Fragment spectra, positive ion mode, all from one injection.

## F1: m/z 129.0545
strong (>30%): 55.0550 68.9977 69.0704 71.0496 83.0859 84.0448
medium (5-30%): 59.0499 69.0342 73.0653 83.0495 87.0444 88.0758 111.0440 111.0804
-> Precursor loses H2O to 111.0440, CH2O2 to 83.0495, C2H4O2 to 69.0342, C2H2O3 to 55.0550. Small ions: 87.0444 C4H7O2+, 84.0448 C4H6NO+, 83.0495 C5H7O+, 73.0653 C4H9O+, 71.0496 C4H7O+, 69.0704 C5H9+, 69.0342 C4H5O+, 59.0499 C3H7O+, 55.0550 C4H7+. Eluted at 178 s.

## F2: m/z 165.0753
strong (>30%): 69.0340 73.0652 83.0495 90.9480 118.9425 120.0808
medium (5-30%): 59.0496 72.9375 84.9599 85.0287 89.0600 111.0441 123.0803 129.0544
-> Precursor loses 2 H2O to 129.0544, 3 H2O to 111.0441. Small ions: 89.0600 C4H9O2+, 73.0652 C4H9O+, 59.0496 C3H7O+. Eluted at 179 s.

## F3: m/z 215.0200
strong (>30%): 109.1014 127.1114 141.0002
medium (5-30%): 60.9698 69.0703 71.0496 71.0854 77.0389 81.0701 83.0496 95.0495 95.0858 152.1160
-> Small ions: 95.0495 C6H7O+, 77.0389 C6H5+. Eluted at 192 s.

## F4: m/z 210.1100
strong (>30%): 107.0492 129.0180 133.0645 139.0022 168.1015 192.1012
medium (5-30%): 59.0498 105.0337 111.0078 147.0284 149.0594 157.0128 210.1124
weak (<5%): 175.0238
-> Tentative composition C9H17NNaO3+. This ion alone may not settle the call. Eluted at 200 s.

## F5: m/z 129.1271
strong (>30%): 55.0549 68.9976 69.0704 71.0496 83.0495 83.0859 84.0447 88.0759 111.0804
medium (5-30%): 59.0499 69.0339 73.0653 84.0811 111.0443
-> Precursor loses C2H6O to 83.0859, C4H8 to 73.0653. Small ions: 84.0811 C5H10N+, 83.0859 C6H11+, 73.0653 C4H9O+, 71.0496 C4H7O+, 69.0704 C5H9+, 59.0499 C3H7O+, 55.0549 C4H7+. Eluted at 183 s.

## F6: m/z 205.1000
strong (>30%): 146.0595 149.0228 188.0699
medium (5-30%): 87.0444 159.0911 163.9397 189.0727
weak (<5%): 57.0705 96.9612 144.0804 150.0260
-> Small ions: 87.0444 C4H7O2+. Eluted at 189 s.

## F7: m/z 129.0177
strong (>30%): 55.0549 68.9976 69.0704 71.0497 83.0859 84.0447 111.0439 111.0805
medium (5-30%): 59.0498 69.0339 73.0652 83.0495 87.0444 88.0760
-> Tentative composition C5H5O4+. This scan alone may not settle the call. Some main peaks are unassigned, so the spectrum may be mixed. Eluted at 172 s.

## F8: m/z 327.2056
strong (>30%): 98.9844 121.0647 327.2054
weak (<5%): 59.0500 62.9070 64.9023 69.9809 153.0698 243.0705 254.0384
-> Tentative composition C20H27N2O2+. Eluted at 191 s.

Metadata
Listed for the study as a whole: Bacteria, Fungi
Acquired on: Q Exactive Plus
This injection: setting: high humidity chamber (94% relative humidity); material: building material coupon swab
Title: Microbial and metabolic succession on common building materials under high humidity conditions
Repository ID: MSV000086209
